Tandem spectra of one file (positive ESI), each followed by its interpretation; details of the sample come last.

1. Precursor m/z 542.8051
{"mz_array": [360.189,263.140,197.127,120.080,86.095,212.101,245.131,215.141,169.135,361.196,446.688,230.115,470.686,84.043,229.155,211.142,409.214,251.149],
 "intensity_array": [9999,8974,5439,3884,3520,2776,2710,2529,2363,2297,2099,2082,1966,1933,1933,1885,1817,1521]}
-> Small ions: 120.080 C8H10N+, 86.095 C5H12N+, 84.043 C4H6NO+. RT 180 s.

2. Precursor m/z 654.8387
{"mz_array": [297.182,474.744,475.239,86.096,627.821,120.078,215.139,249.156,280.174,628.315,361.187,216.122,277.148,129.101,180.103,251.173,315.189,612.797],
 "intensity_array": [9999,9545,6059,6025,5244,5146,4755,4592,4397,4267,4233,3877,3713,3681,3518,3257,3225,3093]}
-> Small ions: 86.096 C5H12N+. RT 182 s.

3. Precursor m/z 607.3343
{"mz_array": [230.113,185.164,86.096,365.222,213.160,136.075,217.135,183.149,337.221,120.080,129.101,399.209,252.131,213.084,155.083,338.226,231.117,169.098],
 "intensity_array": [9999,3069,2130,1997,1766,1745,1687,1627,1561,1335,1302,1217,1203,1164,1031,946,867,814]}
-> Small ions: 120.080 C8H10N+, 86.096 C5H12N+. RT 183 s.

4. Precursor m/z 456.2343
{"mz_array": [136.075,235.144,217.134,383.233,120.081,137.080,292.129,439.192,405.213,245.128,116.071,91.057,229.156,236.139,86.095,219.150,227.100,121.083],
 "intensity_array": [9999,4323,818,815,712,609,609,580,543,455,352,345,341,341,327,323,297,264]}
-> Small ions: 120.081 C8H10N+. Tentative formulas, best first: C21H34N3O8+ (78% of fragment height). RT 188 s.

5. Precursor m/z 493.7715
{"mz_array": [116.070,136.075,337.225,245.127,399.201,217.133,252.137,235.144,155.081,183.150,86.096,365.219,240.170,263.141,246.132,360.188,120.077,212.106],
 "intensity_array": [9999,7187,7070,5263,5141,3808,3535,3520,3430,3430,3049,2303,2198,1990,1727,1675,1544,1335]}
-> Small ions: 116.070 C5H10NO2+, 86.096 C5H12N+. RT 190 s.

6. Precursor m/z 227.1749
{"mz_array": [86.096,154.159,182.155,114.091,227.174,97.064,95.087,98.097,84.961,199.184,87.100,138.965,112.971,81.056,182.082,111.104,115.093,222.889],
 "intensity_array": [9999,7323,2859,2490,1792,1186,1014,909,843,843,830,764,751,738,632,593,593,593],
 "ion": ["C5H12N+ loss of C7H11NO2","C10H20N+ loss of C2H3NO2","","C6H12NO+ loss of C6H11NO","C12H23N2O2+ (precursor)","","","C6H12N+ loss of C6H11NO2","","","","","","","","","",""]}
-> The ion is C12H23N2O2+. Class: Carboxylic acids and derivatives. This scan alone may not settle the call. RT 191 s.
Chance of each structure: Leucylleucine, CC(C)CC(N)C(=O)NC(CC(C)C)C(=O)O as [M+H-H2O]+ (17%); Cyclo(L-leucyl-leucyl), CC(C)CC1NC(=O)C(CC(C)C)NC1=O as [M+H]+ (9%); Cyclo-(Leu-Ile), CCC(C)C1N=C(O)C(CC(C)C)N=C1O as [M+H]+ (5%); other (69%)

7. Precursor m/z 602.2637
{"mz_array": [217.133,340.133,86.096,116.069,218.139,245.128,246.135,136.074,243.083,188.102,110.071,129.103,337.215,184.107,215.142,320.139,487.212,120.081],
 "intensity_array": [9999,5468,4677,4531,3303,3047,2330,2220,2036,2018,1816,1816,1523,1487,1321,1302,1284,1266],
 "ion": ["C13H17N2O+","C15H22N3O4S+","C5H12N+","","","C14H17N2O2+","","C6H8N4+•","C15H15OS+","C7H14N3O3+","C5H8N3+","C6H13N2O+","","C8H14N3O2+","","","","C8H10N+"]}
-> C29H40N5O7S+; most likely C29H39N5O7S as [M+H]+. No structure assigned. This scan alone may not settle the call. RT 192 s.
Chance of each structure for C29H39N5O7S [M+H]+: CSCCC(NC(=O)C1CCC(=O)N1)C(=O)N1CCCC1C(=O)NC(Cc1ccccc1)C(=O)N1CCCC1C(=O)O (in silico) (18%); other (82%)

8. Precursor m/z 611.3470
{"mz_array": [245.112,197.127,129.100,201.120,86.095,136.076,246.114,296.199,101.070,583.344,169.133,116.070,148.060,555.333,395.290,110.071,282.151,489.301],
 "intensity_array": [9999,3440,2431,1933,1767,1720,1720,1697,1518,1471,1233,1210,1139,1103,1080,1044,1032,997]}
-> Small ions: 116.070 C5H10NO2+, 110.071 C5H8N3+. RT 192 s.

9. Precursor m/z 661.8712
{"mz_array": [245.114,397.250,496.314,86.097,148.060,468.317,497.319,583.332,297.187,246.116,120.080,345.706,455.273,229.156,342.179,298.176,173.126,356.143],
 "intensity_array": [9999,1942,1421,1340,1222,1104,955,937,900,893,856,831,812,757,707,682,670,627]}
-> Small ions: 86.097 C5H12N+. RT 193 s.

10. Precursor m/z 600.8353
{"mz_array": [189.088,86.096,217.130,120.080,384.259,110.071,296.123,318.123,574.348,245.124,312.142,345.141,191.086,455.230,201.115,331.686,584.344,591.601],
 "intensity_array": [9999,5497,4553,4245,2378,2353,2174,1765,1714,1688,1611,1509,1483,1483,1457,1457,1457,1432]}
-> Small ions: 120.080 C8H10N+, 110.071 C5H8N3+, 86.096 C5H12N+. RT 198 s.

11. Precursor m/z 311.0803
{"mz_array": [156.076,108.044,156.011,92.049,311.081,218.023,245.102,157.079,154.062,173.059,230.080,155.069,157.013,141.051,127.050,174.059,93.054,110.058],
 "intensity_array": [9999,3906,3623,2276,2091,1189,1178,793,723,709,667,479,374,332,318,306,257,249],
 "ion": ["C6H10N3O2+ loss of C6H5NO2S","C6H6NO+","C6H6NO2S+ loss of C6H9N3O2","C6H6N+","C12H15N4O4S+ (precursor)","C6H8N3O4S+ loss of C6H7N","C12H13N4O2+ loss of H2O2S","","C6H8N3O2+ loss of C6H7NO2S","","","","","","","","",""]}
-> Likely Sulfadimethoxine, COc1cc(NS(=O)(=O)c2ccc(N)cc2)nc(OC)n1 (C12H14N4O4S, [M+H]+). RT 202 s.
Chance of each structure for C12H14N4O4S [M+H]+: Sulfadimethoxine, COc1cc(NS(=O)(=O)c2ccc(N)cc2)nc(OC)n1 (79%); sulphamoprine, COc1cc(OC)nc(NS(=O)(=O)c2ccc(N)cc2)n1 (9%); Sulfadoxine, COc1ncnc(NS(=O)(=O)c2ccc(N)cc2)c1OC (5%); other (7%)

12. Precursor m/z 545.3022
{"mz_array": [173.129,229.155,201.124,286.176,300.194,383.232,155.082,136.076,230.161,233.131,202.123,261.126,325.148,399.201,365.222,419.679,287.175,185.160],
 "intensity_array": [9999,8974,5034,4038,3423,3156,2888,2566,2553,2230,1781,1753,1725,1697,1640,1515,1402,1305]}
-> Small ions: 136.076 C8H10NO+. RT 202 s.

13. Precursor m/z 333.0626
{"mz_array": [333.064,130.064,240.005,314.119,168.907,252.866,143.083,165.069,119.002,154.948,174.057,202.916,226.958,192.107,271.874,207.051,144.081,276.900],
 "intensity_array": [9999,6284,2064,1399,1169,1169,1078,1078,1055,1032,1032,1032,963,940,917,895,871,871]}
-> Tentative composition C12H14N4NaO4S+. This ion alone may not settle the call. RT 204 s.

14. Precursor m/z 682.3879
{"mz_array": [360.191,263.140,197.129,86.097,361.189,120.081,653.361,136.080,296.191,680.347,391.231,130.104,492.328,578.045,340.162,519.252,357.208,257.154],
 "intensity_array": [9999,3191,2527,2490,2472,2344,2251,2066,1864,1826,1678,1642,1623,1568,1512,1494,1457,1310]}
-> Small ions: 120.081 C8H10N+, 86.097 C5H12N+. RT 207 s.

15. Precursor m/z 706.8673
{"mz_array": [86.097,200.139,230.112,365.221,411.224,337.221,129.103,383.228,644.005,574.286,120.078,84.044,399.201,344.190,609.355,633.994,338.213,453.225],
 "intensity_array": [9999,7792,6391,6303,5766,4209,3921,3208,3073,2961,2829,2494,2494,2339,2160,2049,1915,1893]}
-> Small ions: 129.103 C6H13N2O+, 86.097 C5H12N+, 84.044 C4H6NO+. RT 210 s.

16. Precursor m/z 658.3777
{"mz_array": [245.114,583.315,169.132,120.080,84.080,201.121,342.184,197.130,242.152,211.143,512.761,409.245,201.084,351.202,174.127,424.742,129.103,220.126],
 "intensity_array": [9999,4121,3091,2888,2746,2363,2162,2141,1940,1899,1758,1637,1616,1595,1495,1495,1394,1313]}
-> Small ions: 129.103 C6H13N2O+, 84.080 C5H10N+. RT 214 s.

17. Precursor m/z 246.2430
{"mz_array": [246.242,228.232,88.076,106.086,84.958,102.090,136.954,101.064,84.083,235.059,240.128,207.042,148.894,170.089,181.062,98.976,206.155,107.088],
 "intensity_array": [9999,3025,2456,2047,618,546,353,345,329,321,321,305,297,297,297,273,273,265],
 "ion": ["C14H32NO2+ (precursor)","C14H30NO+ loss of H2O","C4H10NO+ loss of C10H22O","C4H12NO2+ loss of C10H20","","","","","","","","","","","","","",""]}
-> The ion is C14H32NO2+. This scan alone may not settle the call. RT 218 s.
Chance of each structure: Myristic acid, CCCCCCCCCCCCCC(=O)O as [M+NH4]+ (30%); 2-[decyl(2-hydroxyethyl)amino]ethanol, CCCCCCCCCCN(CCO)CCO as [M+H]+ (7%); other (63%)

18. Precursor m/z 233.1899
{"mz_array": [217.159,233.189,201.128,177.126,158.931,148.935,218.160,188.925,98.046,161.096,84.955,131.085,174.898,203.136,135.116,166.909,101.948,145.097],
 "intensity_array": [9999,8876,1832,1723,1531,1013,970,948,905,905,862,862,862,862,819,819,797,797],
 "ion": ["C15H21O+ loss of CH4","C16H25O+ (precursor)","","","","","","","","C11H13O+ loss of C5H12","","C10H11+ loss of C6H14O","","","C10H15+ loss of C6H10O","","",""]}
-> Tentative composition C16H25O+. RT 247 s.
Chance of each structure for C16H24O [M+H]+: 1-(2,6,6-Trimethyl-2-cyclohexen-1-yl)-1,6-heptadien-3-one, C=CCCC(=O)C=CC1C(C)=CCCC1(C)C (47%); C=C(C)CCC1=CCC(=C(C)C)C(=O)CC1C (9%); other (44%)

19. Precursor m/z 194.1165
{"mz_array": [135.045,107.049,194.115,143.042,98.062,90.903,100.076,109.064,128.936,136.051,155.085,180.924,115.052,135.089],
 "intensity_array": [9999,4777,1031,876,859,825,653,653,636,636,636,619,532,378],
 "ion": ["C8H7O2+ loss of C3H9N","C7H7O+ loss of C4H9NO","","","","","C5H10NO+ loss of C6H6O","","","","","","",""]}
-> Tentative composition C11H16NO2+. This scan alone may not settle the call. RT 261 s.

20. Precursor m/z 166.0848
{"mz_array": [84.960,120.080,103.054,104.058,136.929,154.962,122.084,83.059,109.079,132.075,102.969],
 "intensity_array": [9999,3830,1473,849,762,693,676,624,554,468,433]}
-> Losses from the precursor: CH2O2 to 120.080. Small ions: 120.080 C8H10N+, 103.054 C8H7+. RT 262 s.

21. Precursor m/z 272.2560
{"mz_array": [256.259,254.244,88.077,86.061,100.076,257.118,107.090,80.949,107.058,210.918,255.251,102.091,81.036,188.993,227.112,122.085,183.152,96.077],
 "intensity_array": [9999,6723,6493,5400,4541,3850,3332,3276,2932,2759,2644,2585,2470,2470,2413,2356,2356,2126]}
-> Losses from the precursor: H2O to 254.244. RT 271 s.

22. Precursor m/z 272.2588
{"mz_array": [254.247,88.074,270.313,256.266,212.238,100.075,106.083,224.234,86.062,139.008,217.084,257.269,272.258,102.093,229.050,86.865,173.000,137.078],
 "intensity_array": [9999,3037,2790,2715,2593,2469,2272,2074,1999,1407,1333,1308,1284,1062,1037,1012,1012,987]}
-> The ion is C16H34NO2+. RT 272 s.

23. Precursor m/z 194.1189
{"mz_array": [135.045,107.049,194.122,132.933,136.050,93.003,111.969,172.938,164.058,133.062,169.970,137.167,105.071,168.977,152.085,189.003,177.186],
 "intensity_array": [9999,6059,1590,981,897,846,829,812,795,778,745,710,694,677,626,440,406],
 "ion": ["C8H7O2+ loss of C3H9N","C7H7O+ loss of C4H9NO","","","","","","","","","","","","","","",""]}
-> The ion is C11H16NO2+. This scan alone may not settle the call. RT 279 s.

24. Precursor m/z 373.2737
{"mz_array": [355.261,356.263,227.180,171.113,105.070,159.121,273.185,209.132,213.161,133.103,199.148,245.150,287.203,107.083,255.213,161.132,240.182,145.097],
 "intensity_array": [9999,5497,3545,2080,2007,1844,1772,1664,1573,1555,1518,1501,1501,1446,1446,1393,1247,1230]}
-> The ion is C24H37O3+. RT 288 s.

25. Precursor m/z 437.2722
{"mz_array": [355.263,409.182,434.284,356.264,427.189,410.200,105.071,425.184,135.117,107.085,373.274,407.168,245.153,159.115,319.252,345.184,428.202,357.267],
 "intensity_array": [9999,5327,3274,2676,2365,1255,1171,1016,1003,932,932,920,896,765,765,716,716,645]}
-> Tentative composition C25H41O4S+. This scan alone may not settle the call. Much of the strong signal is not assigned to this ion. RT 295 s.

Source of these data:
Organism: Cutibacterium acnes
MS platform: maXis
Run details: method: polar C18 reverse phase, positive ESI, maXis Q-ToF; extract: methanol; time: 72 h anaerobic incubation; medium: reinforced clostridial medium with bile salts; material: bacterial culture; strain: Propionibacterium acnes HL043PA2
Study: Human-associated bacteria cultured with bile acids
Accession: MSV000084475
